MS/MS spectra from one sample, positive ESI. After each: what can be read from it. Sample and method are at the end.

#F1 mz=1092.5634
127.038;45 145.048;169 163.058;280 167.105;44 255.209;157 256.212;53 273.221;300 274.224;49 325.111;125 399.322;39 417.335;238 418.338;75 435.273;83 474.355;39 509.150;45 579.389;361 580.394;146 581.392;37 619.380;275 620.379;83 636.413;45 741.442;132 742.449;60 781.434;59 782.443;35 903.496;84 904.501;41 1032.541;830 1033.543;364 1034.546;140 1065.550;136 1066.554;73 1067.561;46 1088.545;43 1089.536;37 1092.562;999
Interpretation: Mass differences fit HCN to 1065.550, C2H4O2 to 1032.541. No formula scored well. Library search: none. Retention 4.6 min.

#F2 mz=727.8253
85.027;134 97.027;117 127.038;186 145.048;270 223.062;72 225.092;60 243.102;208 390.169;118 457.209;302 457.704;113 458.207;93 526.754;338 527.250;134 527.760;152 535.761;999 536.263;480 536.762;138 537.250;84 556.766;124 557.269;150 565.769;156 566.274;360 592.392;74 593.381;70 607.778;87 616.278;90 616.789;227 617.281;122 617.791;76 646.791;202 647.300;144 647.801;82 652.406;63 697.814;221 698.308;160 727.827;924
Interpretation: Mass differences fit CH2O to 697.814, C6H10O5 to 565.769. No formula scored well. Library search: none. Retention 4.0 min.

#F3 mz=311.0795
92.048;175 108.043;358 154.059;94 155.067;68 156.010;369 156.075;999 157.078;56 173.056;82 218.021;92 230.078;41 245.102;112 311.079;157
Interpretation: Likely Sulfadimethoxine, COc1cc(NS(=O)(=O)c2ccc(N)cc2)nc(OC)n1 (C12H14N4O4S, [M+H]+). Class: Benzene and substituted derivatives. Retention 4.3 min.
Chance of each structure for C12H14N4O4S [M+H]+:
Sulfadimethoxine, COc1cc(NS(=O)(=O)c2ccc(N)cc2)nc(OC)n1: 79%
sulphamoprine, COc1cc(OC)nc(NS(=O)(=O)c2ccc(N)cc2)n1: 9%
Sulfadoxine, COc1ncnc(NS(=O)(=O)c2ccc(N)cc2)c1OC: 5%
other: 7%

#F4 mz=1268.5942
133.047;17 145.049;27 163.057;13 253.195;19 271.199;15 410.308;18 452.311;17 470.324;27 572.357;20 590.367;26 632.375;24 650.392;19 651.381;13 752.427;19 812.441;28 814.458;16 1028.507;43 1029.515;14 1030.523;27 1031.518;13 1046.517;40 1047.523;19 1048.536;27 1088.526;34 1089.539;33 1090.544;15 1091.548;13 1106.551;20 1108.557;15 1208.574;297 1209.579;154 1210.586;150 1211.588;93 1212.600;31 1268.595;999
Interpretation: Mass differences fit C2H4O2 to 1208.574, C6H12O6 to 1088.526. No formula scored well. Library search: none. Retention 4.0 min.

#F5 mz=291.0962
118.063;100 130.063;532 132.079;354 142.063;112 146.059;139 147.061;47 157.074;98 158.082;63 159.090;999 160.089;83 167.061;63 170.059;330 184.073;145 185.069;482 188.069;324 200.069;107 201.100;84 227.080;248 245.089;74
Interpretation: Mass differences fit CH2O2 + H2O to 227.080. [M+H]+ of C14H14N2O5; best candidate, uncertain: Malonyltryptophan, O=C(O)CC(=O)NC(Cc1c[nH]c2ccccc12)C(=O)O. Retention 3.6 min.
Chance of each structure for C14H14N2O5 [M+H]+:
Malonyltryptophan, O=C(O)CC(=O)NC(Cc1c[nH]c2ccccc12)C(=O)O: 66%
other: 34%

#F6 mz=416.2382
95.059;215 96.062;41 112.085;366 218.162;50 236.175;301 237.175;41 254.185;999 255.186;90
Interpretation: Mass differences fit C6H10O5 to 254.185, C6H12O6 to 236.175. C19H34N3O7+; most likely C19H33N3O7 as [M+H]+. No structure assigned. Retention 1.5 min.

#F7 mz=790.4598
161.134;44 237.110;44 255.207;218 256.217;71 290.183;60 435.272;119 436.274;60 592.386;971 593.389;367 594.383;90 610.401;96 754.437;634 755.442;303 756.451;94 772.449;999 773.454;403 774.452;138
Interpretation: Mass differences fit H2O to 772.449, 2 H2O to 754.437. No formula scored well. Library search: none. Retention 3.9 min.

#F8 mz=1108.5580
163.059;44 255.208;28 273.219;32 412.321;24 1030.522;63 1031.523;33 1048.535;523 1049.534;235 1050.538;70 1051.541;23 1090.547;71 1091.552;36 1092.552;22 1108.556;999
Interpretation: Mass differences fit H2O to 1090.547, C2H4O2 to 1048.535. C54H82N11O10S2+; most likely C27H39N5O5S as [2M+NH4]+. No structure assigned. Another ion of the same compound would help confirm this. Retention 4.3 min.

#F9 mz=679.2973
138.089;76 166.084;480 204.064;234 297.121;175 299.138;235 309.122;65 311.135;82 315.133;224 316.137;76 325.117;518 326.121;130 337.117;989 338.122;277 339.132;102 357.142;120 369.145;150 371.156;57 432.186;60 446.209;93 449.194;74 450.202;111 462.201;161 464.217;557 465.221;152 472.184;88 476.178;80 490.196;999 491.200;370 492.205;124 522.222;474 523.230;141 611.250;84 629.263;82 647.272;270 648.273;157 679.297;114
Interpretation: Mass differences fit CH4O to 647.272. [M+H]+ of C35H42N4O10; best candidate, uncertain: Hv-NCC-1, COC(=O)C1C(=O)c2c([nH]c(Cc3[nH]c(C=O)c(C)c3CCO)c2C)C1c1[nH]c(CC2NC(=O)C(C(O)CO)=C2C)c(C)c1CCC(=O)O. Class: Tetrapyrroles and derivatives. Retention 4.4 min.
Chance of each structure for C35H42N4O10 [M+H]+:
Hv-NCC-1, COC(=O)C1C(=O)c2c([nH]c(Cc3[nH]c(C=O)c(C)c3CCO)c2C)C1c1[nH]c(CC2NC(=O)C(C(O)CO)=C2C)c(C)c1CCC(=O)O: 69%
other: 31%

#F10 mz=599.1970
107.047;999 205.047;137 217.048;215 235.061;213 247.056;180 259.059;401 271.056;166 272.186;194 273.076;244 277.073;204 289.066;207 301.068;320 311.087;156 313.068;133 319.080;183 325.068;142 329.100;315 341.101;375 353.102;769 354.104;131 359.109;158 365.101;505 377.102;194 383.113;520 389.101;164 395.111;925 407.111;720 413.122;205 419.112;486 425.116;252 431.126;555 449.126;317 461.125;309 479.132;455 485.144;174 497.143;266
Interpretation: Likely Phloretin + C-Hex, C-Hex, O=C(CCc1ccc(O)cc1)c1c(O)c(C2OC(CO)C(O)C(O)C2O)c(O)c(C2OC(CO)C(O)C(O)C2O)c1O (C27H34O15, [M+H]+). Class: Linear 1,3-diarylpropanoids. Retention 3.8 min.
Chance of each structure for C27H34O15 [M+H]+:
Phloretin + C-Hex, C-Hex, O=C(CCc1ccc(O)cc1)c1c(O)c(C2OC(CO)C(O)C(O)C2O)c(O)c(C2OC(CO)C(O)C(O)C2O)c1O: 75%
O=C(CCc1cc(C2OC(CO)C(O)C(O)C2O)c(O)c(C2OC(CO)C(O)C(O)C2O)c1)c1c(O)cc(O)cc1O: 4%
other: 21%

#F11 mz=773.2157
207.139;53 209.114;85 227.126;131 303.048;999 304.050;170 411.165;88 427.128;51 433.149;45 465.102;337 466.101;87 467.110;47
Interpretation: [M+H]+ of C33H40O21; a weak lead is CC1OC(OCC2OC(Oc3cc(O)c4c(=O)c(OC5OC(CO)C(O)C(O)C5O)c(-c5ccc(O)c(O)c5)oc4c3)C(O)C(O)C2O)C(O)C(O)C1O or something close to it. Retention 3.2 min.

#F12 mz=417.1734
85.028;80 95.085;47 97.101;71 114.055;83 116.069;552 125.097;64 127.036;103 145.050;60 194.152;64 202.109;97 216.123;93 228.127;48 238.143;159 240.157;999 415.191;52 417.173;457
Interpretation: Tentative composition C19H29O10+. This scan alone may not settle the call. Retention 3.5 min.

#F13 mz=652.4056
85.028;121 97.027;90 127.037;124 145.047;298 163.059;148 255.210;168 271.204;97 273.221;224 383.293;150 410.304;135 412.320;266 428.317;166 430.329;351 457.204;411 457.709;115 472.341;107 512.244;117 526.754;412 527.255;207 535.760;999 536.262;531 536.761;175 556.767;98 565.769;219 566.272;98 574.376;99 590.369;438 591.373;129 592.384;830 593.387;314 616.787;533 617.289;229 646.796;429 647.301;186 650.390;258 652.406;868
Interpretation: Mass differences fit C2H4O2 to 592.384, C6H12O6 to 472.341. C35H58NO10+; most likely C35H57NO10 as [M+H]+. No structure assigned. This scan alone may not settle the call. Retention 4.0 min.
Chance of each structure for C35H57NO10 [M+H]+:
CC(=O)OC1CC(CO)CNC12OC1CC3C4CCC5CC(OC6OC(CO)C(O)C(O)C6O)CCC5(C)C4CCC3(C)C1C2C (in silico): 15%
other: 85%

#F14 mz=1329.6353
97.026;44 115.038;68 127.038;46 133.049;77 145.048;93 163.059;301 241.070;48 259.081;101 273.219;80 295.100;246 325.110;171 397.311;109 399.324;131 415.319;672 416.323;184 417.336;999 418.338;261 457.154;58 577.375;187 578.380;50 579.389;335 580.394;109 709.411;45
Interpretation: Tentative composition C61H101O31+. Retention 4.5 min.

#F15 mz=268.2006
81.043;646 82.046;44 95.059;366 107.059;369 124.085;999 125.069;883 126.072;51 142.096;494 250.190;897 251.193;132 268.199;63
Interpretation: Mass differences fit H2O to 250.190. [M+H]+ of C14H25N3O2; best candidate, uncertain: CCCCCCCC(=O)NC(CO)Cc1cnc[nH]1. Retention 3.9 min.
Chance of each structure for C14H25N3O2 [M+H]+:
CCCCCCCC(=O)NC(CO)Cc1cnc[nH]1: 64%
other: 36%

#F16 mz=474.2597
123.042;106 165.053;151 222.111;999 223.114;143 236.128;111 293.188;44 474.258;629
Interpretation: Likely Di-dihydrocaffeoyl spermidine, O=C(CCc1ccc(O)c(O)c1)NCCCCNCCCNC(=O)CCc1ccc(O)c(O)c1 (C25H35N3O6, [M+H]+). Class: Phenols. Retention 3.2 min.
Chance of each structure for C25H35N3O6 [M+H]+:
Di-dihydrocaffeoyl spermidine, O=C(CCc1ccc(O)c(O)c1)NCCCCNCCCNC(=O)CCc1ccc(O)c(O)c1: 79%
NCCCCN(CCCNC(=O)CCc1ccc(O)c(O)c1)C(=O)CCc1ccc(O)c(O)c1: 6%
NCCCNCCCCN(C(=O)CCc1ccc(O)c(O)c1)C(=O)CCc1ccc(O)c(O)c1: 3%
NCCCN(CCCCNC(=O)CCc1ccc(O)c(O)c1)C(=O)CCc1ccc(O)c(O)c1: 3%
other: 9%

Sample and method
Source given for the study: food metagenome
Instrument: maXis
Study design: A reference collection of about 3500 food and beverage samples from the Global FoodOmics Project, analysed by untargeted LC-MS/MS to support a food-specific spectral search tool. The runs are not arranged as a controlled experiment with comparison groups.
Material: food and beverage
Extract: ethanol
Method: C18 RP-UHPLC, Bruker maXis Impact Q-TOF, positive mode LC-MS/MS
Data set: Global Foodomics dataset 3500
Repository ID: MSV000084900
